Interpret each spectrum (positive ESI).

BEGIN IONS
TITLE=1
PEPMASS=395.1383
99.0466 25
108.0450 24 C6H6NO+
124.0864 29 C6H10N3+
126.0919 24 C7H12NO+
156.0109 80 C6H6NO2S+
186.0323 41 C11H6O3+•
204.0435 100 C6H10N3O3S+ (C11H13NO2 lost)
206.0799 22 C9H10N4O2+•
272.0576 52 C9H12N4O4S+•
395.1404 95 precursor
END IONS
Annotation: C17H23N4O5S+; most likely C17H22N4O5S as [M+H]+. No structure assigned. tR 161 s.
Structure candidates for C17H22N4O5S [M+H]+, most likely first: Cc1cc(C)nc(NS(=O)(=O)c2ccc(NC3CC(O)C(CO)O3)cc2)n1 (in silico), p=17%; other, p=83%

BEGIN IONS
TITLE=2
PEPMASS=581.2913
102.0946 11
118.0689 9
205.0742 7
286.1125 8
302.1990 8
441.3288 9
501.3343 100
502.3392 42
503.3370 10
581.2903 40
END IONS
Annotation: Mass differences fit SO3 to 501.3343. Ranked ion formulas (unconfirmed): C26H49N2O8S2+, score 0.12. tR 163 s.

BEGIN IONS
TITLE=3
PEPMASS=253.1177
136.0756 17 C8H10NO+ (C4H7NO3 lost)
147.0920 100 C9H11N2+ (C3H6O4 lost)
161.1064 71
162.1125 12
175.0852 14
193.0961 24
207.1113 64
208.1155 12
235.1078 77 C12H15N2O3+ (H2O lost)
236.1105 14
END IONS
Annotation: C12H17N2O4+; most likely C12H16N2O4 as [M+H]+. No structure assigned. A better scan would help confirm this. tR 163 s.
Structure candidates for C12H16N2O4 [M+H]+, most likely first: CC(N)C(=O)NC(Cc1ccc(O)cc1)C(=O)O, p=15%; H-Beta-Ala-Tyr-OH, NCCC(=O)NC(Cc1ccc(O)cc1)C(=O)O, p=5%; other, p=80%

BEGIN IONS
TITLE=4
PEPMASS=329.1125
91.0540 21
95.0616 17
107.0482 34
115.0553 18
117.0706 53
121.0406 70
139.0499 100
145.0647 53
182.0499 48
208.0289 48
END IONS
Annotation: Low-mass fragments fit 139.0499 C6H7N2O2+, 117.0706 C9H9+, 91.0540 C7H7+. Commonly read as 91.0540 (benzyl or tropylium), though other structures fit. tR 164 s.

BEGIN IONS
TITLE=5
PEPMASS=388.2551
86.0986 14
89.0642 5
164.0330 6
173.1290 100 C8H17N2O2+
174.1289 5 C12H16N+
189.1217 14
201.1247 9 C9H17N2O3+ (C8H17N3O2 lost)
219.0679 5
255.1384 8
343.1323 6
END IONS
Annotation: Tentative composition C17H34N5O5+. tR 167 s.

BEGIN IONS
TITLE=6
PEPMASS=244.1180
96.0438 14 C5H6NO+ (C6H12O4 lost)
110.0622 10
111.0469 7
134.0959 57 C9H12N+ (C2H6O5 lost)
138.0913 100 C8H12NO+ (C3H6O4 lost)
139.0956 9
152.0709 7 C8H10NO2+ (C3H8O3 lost)
152.1072 20 C9H14NO+ (C2H4O4 lost)
180.1025 38 C10H14NO2+ (CH2O2 + H2O lost)
181.1064 7
END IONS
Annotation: C11H18NO5+; most likely C11H17NO5 as [M+H]+. No structure assigned. tR 167 s.

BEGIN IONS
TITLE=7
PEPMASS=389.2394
86.0990 7
112.0786 7
128.1081 8 C7H14NO+
129.1046 6
173.1285 100 C8H17N2O2+
174.1310 11
189.1242 13 C8H17N2O3+
199.1929 8 C10H23N4+ (C7H10O6 lost)
201.1229 22 C9H17N2O3+ (C8H16N2O3 lost)
343.1193 9
END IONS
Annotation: Tentative composition C17H33N4O6+. tR 168 s.

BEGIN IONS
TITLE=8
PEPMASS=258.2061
107.0850 3
109.1011 3
123.1155 3
194.1917 5
222.1852 51 C14H24NO+ (2 H2O lost)
223.1895 8
240.1960 100 C14H26NO2+ (H2O lost)
241.1961 16
242.2001 4
258.2079 14 precursor
END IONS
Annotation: C14H28NO3+; most likely C14H27NO3 as [M+H]+. No structure assigned. tR 174 s.
Structure candidates for C14H27NO3 [M+H]+, most likely first: CC1NC(CCCCCCCC(=O)O)CCC1O, p=12%; other, p=88%

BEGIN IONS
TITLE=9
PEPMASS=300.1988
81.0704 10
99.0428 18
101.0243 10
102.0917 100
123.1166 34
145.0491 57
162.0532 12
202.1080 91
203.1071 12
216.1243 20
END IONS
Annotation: Likely magnesium adduct ion: MgC12H31NO4Na+. tR 177 s.

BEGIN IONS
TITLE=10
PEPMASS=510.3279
116.0709 15 C5H10NO2+
136.0739 7
141.1042 7
169.0956 10 C6H11N5O+•
195.1128 7 C10H15N2O2+
199.1810 15 C11H23N2O+
213.1236 100 C10H17N2O3+
227.1772 26
231.0671 8
284.1654 8
END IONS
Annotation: Tentative composition C25H44N5O6+. tR 179 s.
Structure candidates for C25H43N5O6 [M+H]+, most likely first: CC(C)CC(N)C(=O)NC(CC(C)C)C(=O)NC(C)C(=O)N1CCCC1C(=O)N1CCCC1C(=O)O (in silico), p=12%; other, p=88%

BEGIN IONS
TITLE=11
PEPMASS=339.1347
107.0492 28 C7H7O+
118.0629 14
123.0443 13 C7H7O2+
130.0695 20
139.0477 12
146.0579 19
148.0750 78 C9H10NO+ (C10H9NO3 lost)
165.0550 15 C9H9O3+ (C10H10N2O lost)
236.1080 100 C16H14NO+ (C3H5NO3 lost)
237.1096 15
END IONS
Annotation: C19H19N2O4+; most likely C19H18N2O4 as [M+H]+. No structure assigned. A better scan would help confirm this. tR 181 s.

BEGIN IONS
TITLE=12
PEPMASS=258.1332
113.0602 11 C6H9O2+ (C6H11NO3 lost)
136.0733 9
148.1133 31 C10H14N+ (C2H6O5 lost)
152.1072 100 C9H14NO+ (C3H6O4 lost)
153.1153 8
166.1238 11 C10H16NO+ (C2H4O4 lost)
176.1035 8
177.0911 8 C11H13O2+ (CH7NO3 lost)
194.1178 28 C11H16NO2+ (CH2O2 + H2O lost)
212.1263 8
END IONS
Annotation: Tentative composition C12H20NO5+. A better scan would help confirm this. tR 182 s.

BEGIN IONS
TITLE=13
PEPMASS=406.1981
98.0983 32
120.0822 18
129.0995 12
140.0706 11 C7H10NO2+
146.0963 100 C10H12N+
167.0695 11 C7H9N3O2+•
174.1329 11
245.1650 39 C15H21N2O+ (C5H7NO5 lost)
275.1408 10 C15H19N2O3+ (C5H9NO3 lost)
277.1647 11
END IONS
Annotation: C20H28N3O6+; most likely C20H27N3O6 as [M+H]+. No structure assigned. A better scan would help confirm this. tR 188 s.
Structure candidates for C20H27N3O6 [M+H]+, most likely first: Febarbamate, CCCCOCC(CN1C(=O)NC(=O)C(CC)(c2ccccc2)C1=O)OC(N)=O, p=34%; CC(C)(C)OC(=O)N1CC(c2ccccc2)CC1C(=O)NC(CC(N)=O)C(=O)O (in silico), p=4%; other, p=62%

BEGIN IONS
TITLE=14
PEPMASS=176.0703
98.9685 5
102.0506 5
103.0544 34 C8H7+ (C2H3NO2 lost)
107.0748 4
109.0593 4
117.0565 11
118.0548 4
130.0652 100 C9H8N+ (CH2O2 lost)
131.0662 10
148.0731 8
END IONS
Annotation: Tentative composition C10H10NO2+. The call may need more than this one scan. tR 198 s.
Structure candidates for C10H9NO2 [M+H]+, most likely first: Indole-3-acetic acid, O=C(O)Cc1c[nH]c2ccccc12, p=45%; other, p=55%

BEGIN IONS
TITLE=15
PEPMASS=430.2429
99.0450 4
102.0918 5 C5H12NO+
115.0393 5 C5H7O3+
116.0711 3
123.1174 10 C9H15+
159.0664 35 C7H11O4+
216.1229 100 C10H18NO4+
217.1286 12
242.1376 5
430.2390 10
END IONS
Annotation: [M+H]+ of C21H35NO8, probably COC(=O)CCC(=O)OCCN1C(C)(C)CC(OC(=O)CCC(=O)OC)CC1(C)C. tR 201 s.
Structure candidates for C21H35NO8 [M+H]+, most likely first: COC(=O)CCC(=O)OCCN1C(C)(C)CC(OC(=O)CCC(=O)OC)CC1(C)C, p=76%; other, p=24%

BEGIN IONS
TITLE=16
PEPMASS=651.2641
140.0727 3
261.1226 14
273.1188 3
285.1198 3
303.1332 58 C16H19N2O4+
304.1356 4
319.1288 9 C16H19N2O5+
320.1348 5 C13H22NO8+
321.1444 100 C16H21N2O5+
322.1488 18
END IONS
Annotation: Tentative composition C33H39N4O10+. tR 203 s.

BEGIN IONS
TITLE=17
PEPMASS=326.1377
136.0765 21 C8H10NO+ (C11H10O3 lost)
146.0607 36 C9H8NO+ (C10H12O3 lost)
147.0671 21
148.0736 16
164.0703 100 C9H10NO2+ (C10H10O2 lost)
215.1138 17
243.1125 56
261.1226 21
303.1374 17
320.1295 19
END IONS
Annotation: C19H20NO4+; most likely C19H19NO4 as [M+H]+. No structure assigned. A better scan would help confirm this. tR 204 s.

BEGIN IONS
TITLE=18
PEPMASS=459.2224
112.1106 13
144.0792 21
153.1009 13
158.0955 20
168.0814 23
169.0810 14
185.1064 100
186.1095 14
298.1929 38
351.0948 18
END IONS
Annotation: Not annotated. tR 205 s.

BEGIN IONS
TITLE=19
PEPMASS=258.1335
106.0667 15
111.0445 9 C6H7O2+ (C6H13NO3 lost)
136.0769 7 C8H10NO+ (C4H10O4 lost)
148.1113 19
152.0700 27 C8H10NO2+ (C4H10O3 lost)
152.1077 100 C9H14NO+ (C3H6O4 lost)
153.1110 19
166.1232 31 C10H16NO+ (C2H4O4 lost)
194.1179 57 C11H16NO2+ (CH2O2 + H2O lost)
212.1278 9 C11H18NO3+ (CH2O2 lost)
END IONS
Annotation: The ion is C12H20NO5+. A better scan would help confirm this. tR 211 s.

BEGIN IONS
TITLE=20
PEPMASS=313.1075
173.0597 38 C11H9O2+ (C7H8O3 lost)
207.0798 49
221.0953 57
225.0911 100 C15H13O2+ (C3H4O3 lost)
249.0915 84 C17H13O2+ (CH2O2 + H2O lost)
253.0868 44 C16H13O3+ (C2H4O2 lost)
267.1021 83 C17H15O3+ (CH2O2 lost)
271.0979 25 C16H15O4+ (C2H2O lost)
277.0853 31 C18H13O3+ (2 H2O lost)
295.0960 38 C18H15O4+ (H2O lost)
END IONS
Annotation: C18H17O5+; most likely C18H16O5 as [M+H]+. No structure assigned. tR 219 s.

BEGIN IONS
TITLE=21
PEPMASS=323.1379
105.0848 8
115.0550 11 C9H7+
130.0649 30 C9H8N+ (C10H11NO3 lost)
132.0815 100 C9H10N+ (C10H9NO3 lost)
133.0853 18
220.1127 68 C16H14N+ (C3H5NO3 lost)
221.1143 18
222.1094 11
259.1266 10
305.1266 15
END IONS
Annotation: C19H19N2O3+; most likely C19H18N2O3 as [M+H]+. No structure assigned. A better scan would help confirm this. tR 220 s.

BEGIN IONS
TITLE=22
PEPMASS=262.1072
91.0546 85 C7H7+ (C7H9NO4 lost)
117.0707 32 C9H9+ (C5H7NO4 lost)
129.0710 29 C10H9+ (C4H7NO4 lost)
144.0828 36
156.0833 61
172.0767 75 C11H10NO+ (C3H6O3 lost)
173.0826 48
174.0959 58
198.0904 31
216.1019 100 C13H14NO2+ (CH2O2 lost)
END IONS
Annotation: The ion is C14H16NO4+. A better scan would help confirm this. tR 221 s.

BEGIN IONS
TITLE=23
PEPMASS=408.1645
103.0599 22
137.0598 52 C8H9O2+
161.0606 21 C10H9O2+
191.0729 20 C14H9N+•
203.0716 26 C12H11O3+
219.0687 31 C15H9NO+•
249.1301 18
285.1120 100 C17H17O4+ (C3H9NO4 lost)
327.1245 55 C19H19O5+ (CH7NO3 lost)
355.1266 21 C16H21NO8+•
END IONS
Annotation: Tentative composition C20H26NO8+. tR 227 s.

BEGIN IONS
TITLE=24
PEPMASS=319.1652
134.0600 18 C8H8NO+ (C9H15NO3 lost)
148.0763 100 C9H10NO+ (C8H13NO3 lost)
149.0766 26
160.1185 11
166.0831 35
167.0900 17
176.0707 27 C10H10NO2+ (C7H13NO2 lost)
194.0765 37
195.0876 10
243.1071 10
END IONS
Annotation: C17H23N2O4+; most likely C17H22N2O4 as [M+H]+. No structure assigned. A better scan would help confirm this. tR 228 s.

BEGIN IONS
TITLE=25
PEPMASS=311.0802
108.0451 34 C6H6NO+
154.0611 16 C6H8N3O2+ (C6H7NO2S lost)
155.0680 8
156.0113 31 C6H6NO2S+ (C6H9N3O2 lost)
156.0769 100 C6H10N3O2+ (C6H5NO2S lost)
173.0583 15 C9H7N3O+•
218.0231 11 C6H8N3O4S+ (C6H7N lost)
230.0791 9
245.1033 17 C12H13N4O2+ (H2O2S lost)
311.0806 20 precursor
END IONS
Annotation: [M+H]+ of C12H14N4O4S, probably Sulfadimethoxine, COc1cc(NS(=O)(=O)c2ccc(N)cc2)nc(OC)n1. tR 228 s.
Structure candidates for C12H14N4O4S [M+H]+, most likely first: Sulfadimethoxine, COc1cc(NS(=O)(=O)c2ccc(N)cc2)nc(OC)n1, p=79%; sulphamoprine, COc1cc(OC)nc(NS(=O)(=O)c2ccc(N)cc2)n1, p=9%; Sulfadoxine, COc1ncnc(NS(=O)(=O)c2ccc(N)cc2)c1OC, p=5%; other, p=7%

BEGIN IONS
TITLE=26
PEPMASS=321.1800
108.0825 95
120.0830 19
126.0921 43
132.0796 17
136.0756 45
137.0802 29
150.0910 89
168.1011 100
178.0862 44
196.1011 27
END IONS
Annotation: Tentative composition C17H25N2O4+. A better scan would help confirm this. tR 236 s.

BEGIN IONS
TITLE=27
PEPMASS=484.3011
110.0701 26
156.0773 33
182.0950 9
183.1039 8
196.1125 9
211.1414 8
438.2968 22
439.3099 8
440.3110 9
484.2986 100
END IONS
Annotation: Mass differences fit CO2 to 440.3110, CH2O2 to 438.2968. tR 237 s.

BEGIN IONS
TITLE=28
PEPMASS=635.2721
140.0699 13
245.1342 20
286.1264 10
287.1391 100 C16H19N2O3+
288.1415 20
303.1322 14 C13H21NO7+•
305.1480 70
306.1562 12 C13H24NO7+
433.2000 8
573.2631 8
END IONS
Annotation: C33H39N4O9+; most likely C33H38N4O9 as [M+H]+. No structure assigned. tR 237 s.

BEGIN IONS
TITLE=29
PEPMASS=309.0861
180.0799 5
205.0760 8 C14H9N2+ (C3H4O4 lost)
206.0835 35 C14H10N2+•
207.0891 13
217.0765 3
234.0764 7
235.0856 7
263.0812 100 C16H11N2O2+ (CH2O2 lost)
264.0857 19
281.0922 7 C16H13N2O3+ (CO lost)
END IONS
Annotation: [M+H]+ of C17H12N2O4, probably Flazin, O=C(O)c1cc2c([nH]c3ccccc32)c(-c2ccc(CO)o2)n1. tR 244 s.
Structure candidates for C17H12N2O4 [M+H]+, most likely first: Flazin, O=C(O)c1cc2c([nH]c3ccccc32)c(-c2ccc(CO)o2)n1, p=81%; other, p=19%

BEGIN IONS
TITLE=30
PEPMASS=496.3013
121.0885 8
125.0013 17
171.0485 7
184.0731 100 C5H15NO4P+
185.0822 10
241.1032 8
277.2092 7
312.1263 7
347.1263 7
407.1697 7
END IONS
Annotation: Tentatively the lipid PC 15:0 (C23H46NO8P, [M+H]+). A better scan would help confirm this. tR 246 s.

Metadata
Sample origin: Mus musculus
Acquired on: impact
Extract: methanol-water (1:1)
Material: caecum tissue
Method: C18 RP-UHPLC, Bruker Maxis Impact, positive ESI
Health: healthy
Dataset: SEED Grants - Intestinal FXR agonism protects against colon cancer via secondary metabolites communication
Keywords: SEED Grants, Mouse, GNPS, Metabolomics
